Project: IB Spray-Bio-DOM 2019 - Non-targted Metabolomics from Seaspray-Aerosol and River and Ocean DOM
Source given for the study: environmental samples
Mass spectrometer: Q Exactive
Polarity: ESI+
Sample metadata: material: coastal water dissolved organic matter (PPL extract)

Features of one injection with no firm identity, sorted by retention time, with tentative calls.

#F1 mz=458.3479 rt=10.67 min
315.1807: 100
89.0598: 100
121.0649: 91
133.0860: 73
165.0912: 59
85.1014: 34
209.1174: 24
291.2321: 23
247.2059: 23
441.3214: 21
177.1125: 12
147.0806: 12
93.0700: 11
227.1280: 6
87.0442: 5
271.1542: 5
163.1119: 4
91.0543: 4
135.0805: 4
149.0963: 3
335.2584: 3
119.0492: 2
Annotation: [M+NH4]+ of C25H44O6; a weak lead is CCCCCCCCCc1ccc(OCCOCCOCCOCCOCCO)cc1 or something close to it. Likely class: Benzene and substituted derivatives. Confidence 0.51.
Peak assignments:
  85.1014 C6H13+
  87.0442 C4H7O2+
  93.0700 C7H9+
  121.0649 C8H9O+
  147.0806 C10H11O+
  163.1119 C11H15O+
  165.0912 C10H13O2+
  209.1174 C12H17O3+
  227.1280 C12H19O4+
  247.2059 C17H27O+
  271.1542 C14H23O5+
  315.1807 C16H27O6+
  441.3214 C25H45O6+ (NH3 lost)
Candidates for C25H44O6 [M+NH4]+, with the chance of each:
  CCCCCCC(C)(C)c1ccc(OCCOCCOCCOCCOCCO)cc1 (0.28)
  CCCCCCCCCc1ccc(OCCOCCOCCOCCOCCO)cc1 (0.14)
  something else (0.58)

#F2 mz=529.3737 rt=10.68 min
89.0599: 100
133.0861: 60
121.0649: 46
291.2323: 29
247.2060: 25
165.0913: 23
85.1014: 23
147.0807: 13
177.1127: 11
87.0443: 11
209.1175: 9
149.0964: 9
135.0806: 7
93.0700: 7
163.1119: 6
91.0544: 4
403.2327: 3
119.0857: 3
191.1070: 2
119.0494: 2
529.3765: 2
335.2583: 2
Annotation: C29H53O8+; most likely C29H52O8 as [M+H]+. No structure assigned. Confidence 0.98.
Peak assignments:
  85.1014 C6H13+
  87.0443 C4H7O2+
  93.0700 C7H9+
  121.0649 C8H9O+
  135.0806 C9H11O+
  147.0807 C10H11O+
  149.0964 C10H13O+
  163.1119 C11H15O+
  165.0913 C10H13O2+
  209.1175 C12H17O3+
  247.2060 C17H27O+
  291.2323 C19H31O2+
  529.3765 precursor
Candidates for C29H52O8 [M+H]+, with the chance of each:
  CCCCCCCCCc1ccc(OCCOCCOCCOCCOCCOCCOCCO)cc1 (0.22)
  CCCCCCC(C)(C)c1ccc(OCCOCCOCCOCCOCCOCCOCCO)cc1 (0.15)
  something else (0.63)

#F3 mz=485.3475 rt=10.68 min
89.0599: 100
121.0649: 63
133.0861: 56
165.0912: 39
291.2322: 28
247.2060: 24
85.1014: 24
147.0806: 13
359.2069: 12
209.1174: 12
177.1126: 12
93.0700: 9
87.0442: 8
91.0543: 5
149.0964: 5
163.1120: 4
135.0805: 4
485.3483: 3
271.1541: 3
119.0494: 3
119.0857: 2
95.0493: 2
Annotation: [M+H]+ of C27H48O7; a weak lead is CCCCCCCCCc1ccc(OCCOCCOCCOCCOCCOCCO)cc1 or something close to it. Likely class: Benzene and substituted derivatives. Confidence 0.51.
Peak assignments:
  85.1014 C6H13+
  87.0442 C4H7O2+
  91.0543 C7H7+
  93.0700 C7H9+
  121.0649 C8H9O+
  147.0806 C10H11O+
  149.0964 C10H13O+
  165.0912 C10H13O2+
  209.1174 C12H17O3+
  247.2060 C17H27O+
  291.2322 C19H31O2+
  359.2069 C18H31O7+
  485.3483 precursor
Candidates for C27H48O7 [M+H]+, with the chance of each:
  CCCCCCCCCc1ccc(OCCOCCOCCOCCOCCOCCO)cc1 (0.12)
  CCCCCCC(C)(C)c1ccc(OCCOCCOCCOCCOCCOCCO)cc1 (0.12)
  something else (0.76)

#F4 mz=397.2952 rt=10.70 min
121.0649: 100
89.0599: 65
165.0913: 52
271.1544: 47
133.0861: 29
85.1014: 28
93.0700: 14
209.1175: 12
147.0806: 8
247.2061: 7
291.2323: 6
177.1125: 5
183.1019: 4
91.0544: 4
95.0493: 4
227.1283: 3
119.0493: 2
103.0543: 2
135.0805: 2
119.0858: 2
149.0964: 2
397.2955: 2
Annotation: [M+H]+ of C23H40O5; a weak lead is nonoxynol 4, CCCCCCCCCc1ccc(OCCOCCOCCOCCO)cc1 or something close to it. Confidence 0.51.
Peak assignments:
  85.1014 C6H13+
  91.0544 C7H7+
  93.0700 C7H9+
  121.0649 C8H9O+
  147.0806 C10H11O+
  165.0913 C10H13O2+
  183.1019 C10H15O3+
  209.1175 C12H17O3+
  247.2061 C17H27O+
  271.1544 C14H23O5+
  291.2323 C19H31O2+
  397.2955 precursor
Candidates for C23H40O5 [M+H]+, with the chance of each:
  CCCCCCC(C)(C)c1ccc(OCCOCCOCCOCCO)cc1 (0.25)
  nonoxynol 4, CCCCCCCCCc1ccc(OCCOCCOCCOCCO)cc1 (0.19)
  something else (0.56)

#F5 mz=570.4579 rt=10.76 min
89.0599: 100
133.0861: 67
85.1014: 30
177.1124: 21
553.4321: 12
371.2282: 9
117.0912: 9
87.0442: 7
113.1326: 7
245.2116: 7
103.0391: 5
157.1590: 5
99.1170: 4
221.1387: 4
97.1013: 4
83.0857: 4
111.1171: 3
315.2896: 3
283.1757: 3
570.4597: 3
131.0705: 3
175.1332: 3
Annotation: C29H64NO9+; most likely C29H60O9 as [M+NH4]+. No structure assigned. Likely class: Organooxygen compounds. Confidence 0.97.
Peak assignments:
  85.1014 C6H13+
  87.0442 C4H7O2+
  89.0599 C4H9O2+
  99.1170 C7H15+
  103.0391 C4H7O3+
  113.1326 C8H17+
  117.0912 C6H13O2+
  157.1590 C10H21O+
  177.1124 C8H17O4+
  245.2116 C14H29O3+
  371.2282 C16H35O9+
  553.4321 C29H61O9+ (NH3 lost)
  570.4597 precursor
Candidates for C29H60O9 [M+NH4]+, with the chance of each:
  CCCCCCCCCCCCCOCCOCCOCCOCCOCCOCCOCCOCCO (0.24)
  CCCCCCCCCCCCOCCOCCOCCOCCOCCOCCOCCOCCOC (0.04)
  CC(C)CCCCCCCCCCOCCOCCOCCOCCOCCOCCOCCOCCO (0.03)
  something else (0.69)

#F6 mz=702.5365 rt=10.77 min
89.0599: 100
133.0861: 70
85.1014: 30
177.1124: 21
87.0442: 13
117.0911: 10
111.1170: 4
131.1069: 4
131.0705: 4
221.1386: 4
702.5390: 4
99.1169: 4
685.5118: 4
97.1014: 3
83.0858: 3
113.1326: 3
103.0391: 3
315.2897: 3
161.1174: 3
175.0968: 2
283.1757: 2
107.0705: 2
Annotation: [M+NH4]+ of C35H72O12; a weak lead is CCCCCCCCCCCCCOCCOCCOCCOCCOCCOCCOCCOCCOCCOCCOCCO or something close to it. Likely class: Organooxygen compounds. Confidence 0.51.
Peak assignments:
  85.1014 C6H13+
  87.0442 C4H7O2+
  89.0599 C4H9O2+
  111.1170 C8H15+
  117.0911 C6H13O2+
  131.0705 C6H11O3+
  131.1069 C7H15O2+
  177.1124 C8H17O4+
  702.5390 precursor
Candidates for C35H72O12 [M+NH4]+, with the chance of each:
  CCCCCCCCCCCCCOCCOCCOCCOCCOCCOCCOCCOCCOCCOCCOCCO (0.46)
  CC(C)CCCCCCCCCCOCCOCCOCCOCCOCCOCCOCCOCCOCCOCCOCCO (0.04)
  something else (0.50)

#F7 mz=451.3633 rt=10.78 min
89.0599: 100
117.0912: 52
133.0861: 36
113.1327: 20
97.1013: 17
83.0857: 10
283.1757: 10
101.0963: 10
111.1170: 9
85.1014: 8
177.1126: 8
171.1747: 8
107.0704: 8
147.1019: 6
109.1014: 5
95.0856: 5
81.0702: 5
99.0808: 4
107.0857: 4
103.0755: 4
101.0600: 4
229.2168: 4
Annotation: C24H51O7+; most likely C24H50O7 as [M+H]+. No structure assigned. Likely class: Organooxygen compounds. Confidence 0.82.
Peak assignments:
  81.0702 C6H9+
  83.0857 C6H11+
  85.1014 C6H13+
  95.0856 C7H11+
  97.1013 C7H13+
  101.0963 C6H13O+
  107.0704 C4H11O3+
  109.1014 C8H13+
  111.1170 C8H15+
  113.1327 C8H17+
  117.0912 C6H13O2+
  147.1019 C7H15O3+
  171.1747 C11H23O+
  283.1757 C12H27O7+
Candidates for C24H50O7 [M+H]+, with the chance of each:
  CCCCCCCCOCC(C)OCC(C)OCC(C)OCC(C)OCCOCCO (in silico) (0.12)
  something else (0.88)

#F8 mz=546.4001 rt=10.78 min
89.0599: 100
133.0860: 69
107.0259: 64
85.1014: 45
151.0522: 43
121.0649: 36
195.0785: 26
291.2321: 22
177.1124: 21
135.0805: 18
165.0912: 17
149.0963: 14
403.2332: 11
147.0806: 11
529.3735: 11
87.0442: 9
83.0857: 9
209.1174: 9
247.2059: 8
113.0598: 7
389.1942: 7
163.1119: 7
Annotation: C29H56NO8+; most likely C29H52O8 as [M+NH4]+. No structure assigned. A better scan would help confirm this. Confidence 0.79.
Peak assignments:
  83.0857 C6H11+
  85.1014 C6H13+
  87.0442 C4H7O2+
  113.0598 C6H9O2+
  121.0649 C8H9O+
  135.0805 C9H11O+
  147.0806 C10H11O+
  149.0963 C10H13O+
  163.1119 C11H15O+
  165.0912 C10H13O2+
  209.1174 C12H17O3+
  247.2059 C17H27O+
  291.2321 C19H31O2+
  403.2332 C20H35O8+
  529.3735 C29H53O8+ (NH3 lost)
Candidates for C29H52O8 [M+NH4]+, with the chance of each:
  CCCCCCCCCc1ccc(OCCOCCOCCOCCOCCOCCOCCO)cc1 (0.16)
  CCCCCCC(C)(C)c1ccc(OCCOCCOCCOCCOCCOCCOCCO)cc1 (0.08)
  CCCCCCCCCc1ccccc1OCCOCCOCCOCCOCCOCCOCCO (0.03)
  CCC(C)CCC(CC)c1ccc(OCCOCCOCCOCCOCCOCCOCCO)cc1 (0.03)
  something else (0.70)

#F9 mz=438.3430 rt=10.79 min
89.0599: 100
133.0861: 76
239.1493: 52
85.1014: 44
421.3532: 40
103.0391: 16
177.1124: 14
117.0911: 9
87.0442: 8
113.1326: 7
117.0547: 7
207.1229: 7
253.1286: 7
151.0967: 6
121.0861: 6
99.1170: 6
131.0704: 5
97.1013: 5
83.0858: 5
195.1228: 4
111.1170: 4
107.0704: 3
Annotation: Tentative composition C22H48NO7+. Confidence 0.53.
Peak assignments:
  83.0858 C6H11+
  85.1014 C6H13+
  87.0442 C4H7O2+
  89.0599 C4H9O2+
  97.1013 C7H13+
  99.1170 C7H15+
  103.0391 C4H7O3+
  113.1326 C8H17+
  117.0547 C5H9O3+
  117.0911 C6H13O2+
  121.0861 C5H13O3+
  131.0704 C6H11O3+
  151.0967 C6H15O4+
  177.1124 C8H17O4+
  195.1228 C8H19O5+
  207.1229 C9H19O5+
  239.1493 C10H23O6+
  253.1286 C10H21O7+

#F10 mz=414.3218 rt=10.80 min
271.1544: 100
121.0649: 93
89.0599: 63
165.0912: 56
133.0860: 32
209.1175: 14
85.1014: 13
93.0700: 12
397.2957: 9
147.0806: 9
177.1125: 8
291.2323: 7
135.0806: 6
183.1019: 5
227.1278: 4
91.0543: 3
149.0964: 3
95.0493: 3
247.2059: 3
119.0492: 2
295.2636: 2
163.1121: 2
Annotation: C23H44NO5+; most likely C23H40O5 as [M+NH4]+. No structure assigned. Confidence 1.00.
Peak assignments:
  85.1014 C6H13+
  93.0700 C7H9+
  121.0649 C8H9O+
  135.0806 C9H11O+
  147.0806 C10H11O+
  165.0912 C10H13O2+
  183.1019 C10H15O3+
  209.1175 C12H17O3+
  271.1544 C14H23O5+
  397.2957 C23H41O5+ (NH3 lost)
Candidates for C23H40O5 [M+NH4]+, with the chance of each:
  CCCCCCC(C)(C)c1ccc(OCCOCCOCCOCCO)cc1 (0.30)
  something else (0.70)

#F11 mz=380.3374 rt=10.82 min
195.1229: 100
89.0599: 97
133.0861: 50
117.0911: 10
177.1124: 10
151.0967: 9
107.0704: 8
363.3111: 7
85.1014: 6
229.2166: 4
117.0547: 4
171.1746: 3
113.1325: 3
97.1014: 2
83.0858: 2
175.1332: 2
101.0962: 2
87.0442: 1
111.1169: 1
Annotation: [M+NH4]+ of C20H42O5; a weak lead is 3,6,9,12-Tetraoxatetracosan-1-ol, CCCCCCCCCCCCOCCOCCOCCOCCO or something close to it. Likely class: Organooxygen compounds. Confidence 0.68.
Peak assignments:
  85.1014 C6H13+
  107.0704 C4H11O3+
  117.0911 C6H13O2+
  151.0967 C6H15O4+
  195.1229 C8H19O5+
  363.3111 C20H43O5+ (NH3 lost)
Candidates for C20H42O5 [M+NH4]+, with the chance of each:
  3,6,9,12-Tetraoxatetracosan-1-ol, CCCCCCCCCCCCOCCOCCOCCOCCO (0.68)
  2-[2-[2-(2-dodecan-2-yloxyethoxy)ethoxy]ethoxy]ethanol, CCCCCCCCCCC(C)OCCOCCOCCOCCO (0.09)
  2-[2-[2-(2-dodecan-3-yloxyethoxy)ethoxy]ethoxy]ethanol, CCCCCCCCCC(CC)OCCOCCOCCOCCO (0.06)
  something else (0.17)

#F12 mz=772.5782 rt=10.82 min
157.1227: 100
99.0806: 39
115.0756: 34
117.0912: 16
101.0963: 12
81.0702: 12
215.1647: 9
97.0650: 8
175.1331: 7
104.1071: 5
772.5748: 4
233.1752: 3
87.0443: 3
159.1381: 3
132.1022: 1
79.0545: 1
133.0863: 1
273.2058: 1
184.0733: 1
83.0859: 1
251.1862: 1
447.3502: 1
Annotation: Tentative composition C39H82NO13+. Confidence 0.53.
Peak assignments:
  81.0702 C6H9+
  97.0650 C6H9O+
  99.0806 C6H11O+
  101.0963 C6H13O+
  115.0756 C6H11O2+
  117.0912 C6H13O2+
  157.1227 C9H17O2+
  175.1331 C9H19O3+
  215.1647 C12H23O3+
  772.5748 precursor
Candidates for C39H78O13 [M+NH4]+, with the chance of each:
  C=CCOCC(C)OCC(C)OCC(C)OCC(C)OCC(C)OCC(C)OCC(C)OCC(C)OCC(C)OCC(C)OCC(C)OCC(C)O (in silico) (0.09)
  C=CCOC(C)COC(C)COC(C)COC(C)COC(C)COC(C)COC(C)COC(C)COC(C)COC(C)COC(C)COC(C)CO (in silico) (0.04)
  something else (0.87)

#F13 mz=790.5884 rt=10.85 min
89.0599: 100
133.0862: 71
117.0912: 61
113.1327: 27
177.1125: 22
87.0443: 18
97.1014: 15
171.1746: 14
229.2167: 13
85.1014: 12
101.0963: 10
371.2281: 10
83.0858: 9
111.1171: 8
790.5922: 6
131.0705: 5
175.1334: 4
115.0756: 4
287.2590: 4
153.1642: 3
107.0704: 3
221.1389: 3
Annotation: C39H84NO14+; most likely C39H80O14 as [M+NH4]+. No structure assigned. Confidence 0.81.
Peak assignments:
  83.0858 C6H11+
  85.1014 C6H13+
  87.0443 C4H7O2+
  89.0599 C4H9O2+
  97.1014 C7H13+
  101.0963 C6H13O+
  111.1171 C8H15+
  113.1327 C8H17+
  115.0756 C6H11O2+
  117.0912 C6H13O2+
  131.0705 C6H11O3+
  171.1746 C11H23O+
  175.1334 C9H19O3+
  177.1125 C8H17O4+
  229.2167 C14H29O2+
  371.2281 C16H35O9+
  790.5922 precursor
Candidates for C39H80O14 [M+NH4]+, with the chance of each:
  CCCCCCCCCCCCCOCCOCCOCCOCCOCCOCCOCCOCCOCCOCCOCCOCCOCCO (0.45)
  CC(C)CCCCCCCCCCOCCOCCOCCOCCOCCOCCOCCOCCOCCOCCOCCOCCOCCO (0.05)
  something else (0.50)

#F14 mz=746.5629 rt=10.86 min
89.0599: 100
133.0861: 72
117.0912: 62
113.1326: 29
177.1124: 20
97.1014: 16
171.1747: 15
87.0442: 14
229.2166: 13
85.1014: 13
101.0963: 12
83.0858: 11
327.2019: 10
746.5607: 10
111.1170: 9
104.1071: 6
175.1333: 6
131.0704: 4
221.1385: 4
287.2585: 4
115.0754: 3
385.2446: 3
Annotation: C37H80NO13+; most likely C37H76O13 as [M+NH4]+. No structure assigned. Confidence 0.74.
Peak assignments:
  83.0858 C6H11+
  85.1014 C6H13+
  87.0442 C4H7O2+
  89.0599 C4H9O2+
  97.1014 C7H13+
  101.0963 C6H13O+
  111.1170 C8H15+
  113.1326 C8H17+
  117.0912 C6H13O2+
  131.0704 C6H11O3+
  171.1747 C11H23O+
  175.1333 C9H19O3+
  177.1124 C8H17O4+
  221.1385 C10H21O5+
  229.2166 C14H29O2+
  327.2019 C14H31O8+
  746.5607 precursor
Candidates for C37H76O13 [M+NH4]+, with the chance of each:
  CCCCCCCCCCCCCOCCOCCOCCOCCOCCOCCOCCOCCOCCOCCOCCOCCO (0.37)
  CC(C)CCCCCCCCCCOCCOCCOCCOCCOCCOCCOCCOCCOCCOCCOCCOCCO (0.04)
  something else (0.59)

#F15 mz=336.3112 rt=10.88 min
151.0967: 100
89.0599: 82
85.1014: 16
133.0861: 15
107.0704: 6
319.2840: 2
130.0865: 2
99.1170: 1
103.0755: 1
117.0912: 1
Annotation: [M+NH4]+ of C18H38O4; probably Triethylene Glycol Monododecyl Ether, CCCCCCCCCCCCOCCOCCOCCO or a near isomer. Likely class: Organooxygen compounds. Confidence 0.72.
Peak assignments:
  85.1014 C6H13+
  107.0704 C4H11O3+
  151.0967 C6H15O4+
Candidates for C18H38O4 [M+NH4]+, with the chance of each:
  Triethylene Glycol Monododecyl Ether, CCCCCCCCCCCCOCCOCCOCCO (0.72)
  2-[2-[2-(10-methylundecoxy)ethoxy]ethoxy]ethanol, CC(C)CCCCCCCCCOCCOCCOCCO (0.06)
  2-[2-[2-(3-methylundecoxy)ethoxy]ethoxy]ethanol, CCCCCCCCC(C)CCOCCOCCOCCO (0.05)
  2-[2-[2-(9-methylundecoxy)ethoxy]ethoxy]ethanol, CCC(C)CCCCCCCCOCCOCCOCCO (0.04)
  2-[2-[2-(5-methylundecoxy)ethoxy]ethoxy]ethanol, CCCCCCC(C)CCCCOCCOCCOCCO (0.03)
  something else (0.10)

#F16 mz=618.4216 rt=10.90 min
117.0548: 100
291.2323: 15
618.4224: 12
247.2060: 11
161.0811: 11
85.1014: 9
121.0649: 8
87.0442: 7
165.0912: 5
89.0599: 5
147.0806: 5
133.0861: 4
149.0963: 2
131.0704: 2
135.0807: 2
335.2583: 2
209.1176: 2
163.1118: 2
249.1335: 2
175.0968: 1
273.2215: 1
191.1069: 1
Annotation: [M+NH4]+ of C32H56O10; a weak lead is CCCCCCCCCc1ccc(OCCOCCOCCOCCOCCOCCOCCOCC(=O)OC)cc1 or something close to it. Likely class: Phenol ethers. Confidence 0.53.
Peak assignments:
  85.1014 C6H13+
  87.0442 C4H7O2+
  89.0599 C4H9O2+
  117.0548 C5H9O3+
  121.0649 C8H9O+
  147.0806 C10H11O+
  161.0811 C7H13O4+
  165.0912 C10H13O2+
  247.2060 C17H27O+
  291.2323 C19H31O2+
  618.4224 precursor
Candidates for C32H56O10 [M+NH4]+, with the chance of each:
  CCCCCCCCCc1ccc(OCCOCCOCCOCCOCCOCCOCCOCC(=O)OC)cc1 (0.35)
  CCCCCCCCCc1ccc(OCCOCCOCCOCCOCCOCCOCCOCCC(=O)O)cc1 (0.07)
  something else (0.58)

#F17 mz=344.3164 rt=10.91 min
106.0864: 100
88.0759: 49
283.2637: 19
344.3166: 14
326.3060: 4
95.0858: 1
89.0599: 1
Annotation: [M+H]+ of C20H41NO3; probably N,N-bis(2-hydroxyethyl)hexadecanamide, CCCCCCCCCCCCCCCC(=O)N(CCO)CCO or a near isomer. Likely class: Fatty Acyls. Confidence 0.78.
Peak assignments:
  88.0759 C4H10NO+
  106.0864 C4H12NO2+
  283.2637 C18H35O2+ (C2H7NO lost)
  344.3166 precursor
Candidates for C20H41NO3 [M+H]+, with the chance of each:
  N,N-bis(2-hydroxyethyl)hexadecanamide, CCCCCCCCCCCCCCCC(=O)N(CCO)CCO (0.78)
  something else (0.22)

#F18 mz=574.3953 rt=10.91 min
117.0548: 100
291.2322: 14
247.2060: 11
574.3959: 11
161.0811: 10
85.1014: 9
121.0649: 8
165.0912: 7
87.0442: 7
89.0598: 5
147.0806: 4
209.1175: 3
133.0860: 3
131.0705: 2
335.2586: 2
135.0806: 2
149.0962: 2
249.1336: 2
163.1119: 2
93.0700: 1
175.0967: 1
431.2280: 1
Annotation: [M+NH4]+ of C30H52O9; a weak lead is CCCCCCCCCc1ccc(OCCOCCOCCOCCOCCOCCOCC(=O)OC)cc1 or something close to it. Likely class: Phenol ethers. Confidence 0.53.
Peak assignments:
  85.1014 C6H13+
  87.0442 C4H7O2+
  89.0598 C4H9O2+
  117.0548 C5H9O3+
  121.0649 C8H9O+
  147.0806 C10H11O+
  161.0811 C7H13O4+
  165.0912 C10H13O2+
  247.2060 C17H27O+
  291.2322 C19H31O2+
  574.3959 precursor
Candidates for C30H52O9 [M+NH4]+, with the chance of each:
  CCCCCCCCCc1ccc(OCCOCCOCCOCCOCCOCCOCC(=O)OC)cc1 (0.41)
  CCCCCCCCCc1ccc(OCCOCCOCCOCCOCCOCCOCCC(=O)O)cc1 (0.19)
  something else (0.40)

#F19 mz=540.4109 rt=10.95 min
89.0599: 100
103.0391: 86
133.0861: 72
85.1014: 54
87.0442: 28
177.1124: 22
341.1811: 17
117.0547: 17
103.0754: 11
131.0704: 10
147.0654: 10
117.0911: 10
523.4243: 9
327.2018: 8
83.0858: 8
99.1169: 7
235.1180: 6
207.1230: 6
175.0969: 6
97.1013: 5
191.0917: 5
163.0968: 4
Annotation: C27H58NO9+; most likely C27H54O9 as [M+NH4]+. No structure assigned. A better scan would help confirm this. Confidence 0.89.
Peak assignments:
  83.0858 C6H11+
  85.1014 C6H13+
  87.0442 C4H7O2+
  89.0599 C4H9O2+
  97.1013 C7H13+
  99.1169 C7H15+
  103.0391 C4H7O3+
  103.0754 C5H11O2+
  117.0547 C5H9O3+
  117.0911 C6H13O2+
  131.0704 C6H11O3+
  147.0654 C6H11O4+
  163.0968 C7H15O4+
  175.0969 C8H15O4+
  177.1124 C8H17O4+
  191.0917 C8H15O5+
  207.1230 C9H19O5+
  235.1180 C10H19O6+
  327.2018 C14H31O8+
  341.1811 C14H29O9+
Candidates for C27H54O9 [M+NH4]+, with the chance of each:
  CCCCCCCCCCCCOCCOCCOCCOCCOCCOCCOCC(=O)OC (0.33)
  CCCCCCCCCCOCCOCCOCCOCCOCCOCCOCCC(=O)OCC (0.03)
  something else (0.64)

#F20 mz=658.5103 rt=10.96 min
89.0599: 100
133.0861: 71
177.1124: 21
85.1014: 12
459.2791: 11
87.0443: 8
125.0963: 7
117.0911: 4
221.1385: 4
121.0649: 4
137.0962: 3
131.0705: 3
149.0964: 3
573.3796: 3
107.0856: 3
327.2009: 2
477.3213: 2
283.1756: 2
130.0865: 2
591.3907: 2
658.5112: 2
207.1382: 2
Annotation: C33H72NO11+; most likely C33H68O11 as [M+NH4]+. No structure assigned. Likely class: Organooxygen compounds. Confidence 0.76.
Peak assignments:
  85.1014 C6H13+
  87.0443 C4H7O2+
  89.0599 C4H9O2+
  117.0911 C6H13O2+
  125.0963 C8H13O+
  177.1124 C8H17O4+
  658.5112 precursor
Candidates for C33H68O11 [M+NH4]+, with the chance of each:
  C13-Alcohol-10-ethoxylate, CCCCCCCCCCCCCOCCOCCOCCOCCOCCOCCOCCOCCOCCOCCO (0.18)
  CCCCCCCCCCCC(C)OCCOCCOCCOCCOCCOCCOCCOCCOCCOCCO (0.18)
  CC(C)CCCCCCCCCCOCCOCCOCCOCCOCCOCCOCCOCCOCCOCCO (0.05)
  something else (0.59)

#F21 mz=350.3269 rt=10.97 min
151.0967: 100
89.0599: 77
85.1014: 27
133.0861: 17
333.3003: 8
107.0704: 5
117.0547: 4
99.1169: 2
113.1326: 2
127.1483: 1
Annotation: [M+NH4]+ of C19H40O4; a weak lead is 2-[2-(2-tridecoxyethoxy)ethoxy]ethanol, CCCCCCCCCCCCCOCCOCCOCCO or something close to it. Likely class: Organooxygen compounds. Confidence 0.57.
Peak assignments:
  85.1014 C6H13+
  107.0704 C4H11O3+
  151.0967 C6H15O4+
  333.3003 C19H41O4+ (NH3 lost)
Candidates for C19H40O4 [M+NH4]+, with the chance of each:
  2-[2-(2-tridecoxyethoxy)ethoxy]ethanol, CCCCCCCCCCCCCOCCOCCOCCO (0.57)
  something else (0.43)

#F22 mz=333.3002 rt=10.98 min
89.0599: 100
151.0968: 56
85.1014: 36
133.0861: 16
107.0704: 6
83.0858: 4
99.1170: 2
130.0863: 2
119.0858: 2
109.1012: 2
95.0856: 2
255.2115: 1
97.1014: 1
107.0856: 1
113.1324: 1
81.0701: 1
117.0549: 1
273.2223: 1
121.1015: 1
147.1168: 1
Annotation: [M+H]+ of C19H40O4; a weak lead is 2-[2-(2-tridecoxyethoxy)ethoxy]ethanol, CCCCCCCCCCCCCOCCOCCOCCO or something close to it. Likely class: Organooxygen compounds. Confidence 0.62.
Peak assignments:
  85.1014 C6H13+
  107.0704 C4H11O3+
  151.0968 C6H15O4+
Candidates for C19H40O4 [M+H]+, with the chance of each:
  2-[2-(2-tridecoxyethoxy)ethoxy]ethanol, CCCCCCCCCCCCCOCCOCCOCCO (0.62)
  2-[2-[2-(11-methyldodecoxy)ethoxy]ethoxy]ethanol, CC(C)CCCCCCCCCCOCCOCCOCCO (0.04)
  something else (0.34)
